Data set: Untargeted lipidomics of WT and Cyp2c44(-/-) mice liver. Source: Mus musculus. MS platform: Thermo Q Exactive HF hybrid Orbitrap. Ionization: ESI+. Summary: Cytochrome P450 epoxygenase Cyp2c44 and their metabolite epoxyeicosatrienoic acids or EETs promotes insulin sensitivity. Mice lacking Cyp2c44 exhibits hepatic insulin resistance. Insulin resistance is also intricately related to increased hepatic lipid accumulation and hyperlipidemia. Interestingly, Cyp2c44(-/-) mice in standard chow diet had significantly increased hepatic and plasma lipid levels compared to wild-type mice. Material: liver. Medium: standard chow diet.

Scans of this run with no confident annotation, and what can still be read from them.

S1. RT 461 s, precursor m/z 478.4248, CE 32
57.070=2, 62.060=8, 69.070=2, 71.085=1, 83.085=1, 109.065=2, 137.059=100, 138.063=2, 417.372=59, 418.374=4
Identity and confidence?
Tentative composition C30H56NO3+. Confidence 0.77.
Assigned peaks: 62.060: C2H8NO+; 137.059: C8H9O2+; 417.372: C28H49O2+ (loss of C2H7NO)

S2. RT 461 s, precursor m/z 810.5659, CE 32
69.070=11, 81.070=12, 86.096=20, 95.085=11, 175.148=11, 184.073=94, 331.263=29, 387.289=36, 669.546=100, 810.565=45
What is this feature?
Tentative composition C45H81NO9P+. Likely class: Glycerophospholipids. Confidence 0.74.
Assigned peaks: 69.070: C5H9+; 81.070: C6H9+; 86.096: C5H12N+; 95.085: C7H11+; 175.148: C13H19+; 184.073: C5H15NO4P+; 331.263: C22H35O2+; 387.289: C25H39O3+; 669.546: C43H73O5+; 810.565: C45H81NO9P+ precursor

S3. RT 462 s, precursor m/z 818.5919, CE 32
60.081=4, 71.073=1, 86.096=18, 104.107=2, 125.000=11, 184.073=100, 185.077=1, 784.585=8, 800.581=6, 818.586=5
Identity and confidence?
A weak lead: PC 36:2;O2, C44H84NO10P, [M+H]+. Confidence 0.67.
Assigned peaks: 86.096: C5H12N+; 125.000: C2H6O4P+; 184.073: C5H15NO4P+; 800.581: C44H83NO9P+ (loss of H2O); 818.586: C44H85NO10P+ precursor

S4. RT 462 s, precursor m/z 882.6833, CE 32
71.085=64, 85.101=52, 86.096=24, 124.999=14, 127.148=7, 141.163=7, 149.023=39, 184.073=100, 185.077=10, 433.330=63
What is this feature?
Low-mass fragments fit 141.163 C10H21+, 127.148 C9H19+, 86.096 C5H12N+, 85.101 C6H13+, 71.085 C5H11+. Formula: undetermined. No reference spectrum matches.

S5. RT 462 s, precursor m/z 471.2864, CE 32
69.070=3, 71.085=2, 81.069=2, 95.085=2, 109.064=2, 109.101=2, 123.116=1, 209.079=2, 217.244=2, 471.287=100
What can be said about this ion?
Tentatively 2-O-(8-methylnonyl) 1-O-nonyl benzene-1,2-dicarboxylate, CCCCCCCCCOC(=O)c1ccccc1C(=O)OCCCCCCCC(C)C or a related isomer (C27H44O4, [M+K]+). Likely class: Benzene and substituted derivatives. This ion alone may not settle the call. Confidence 0.51.
Assigned peaks: 69.070: C5H9+; 71.085: C5H11+; 81.069: C6H9+; 95.085: C7H11+; 109.064: C7H9O+; 109.101: C8H13+; 471.287: C27H44KO4+ precursor

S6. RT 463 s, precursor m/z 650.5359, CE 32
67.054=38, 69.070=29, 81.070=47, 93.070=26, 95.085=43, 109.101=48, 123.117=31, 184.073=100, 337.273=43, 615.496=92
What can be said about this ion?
Neutral losses: H2O + NH3 to 615.496. Low-mass fragments fit 109.101 C8H13+, 95.085 C7H11+, 93.070 C7H9+, 81.070 C6H9+, 69.070 C5H9+, 67.054 C5H7+. Formula: undetermined. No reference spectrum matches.

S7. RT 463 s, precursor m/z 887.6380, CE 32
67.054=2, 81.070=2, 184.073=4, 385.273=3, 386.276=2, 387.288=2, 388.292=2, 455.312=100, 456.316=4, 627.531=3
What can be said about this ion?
Tentatively 2-O-(8-methylnonyl) 1-O-nonyl benzene-1,2-dicarboxylate, CCCCCCCCCOC(=O)c1ccccc1C(=O)OCCCCCCCC(C)C or a related isomer (C27H44O4, [2M+Na]+). Likely class: Benzene and substituted derivatives. This ion alone may not settle the call. Confidence 0.51.

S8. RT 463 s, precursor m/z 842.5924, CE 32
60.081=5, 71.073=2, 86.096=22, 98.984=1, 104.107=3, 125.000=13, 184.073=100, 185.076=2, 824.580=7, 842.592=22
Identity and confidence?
A weak lead: PC 38:4;O2, C46H84NO10P, [M+H]+. Confidence 0.68.
Assigned peaks: 60.081: C3H10N+; 86.096: C5H12N+; 125.000: C2H6O4P+; 184.073: C5H15NO4P+; 824.580: C46H83NO9P+ (loss of H2O); 842.592: C46H85NO10P+ precursor
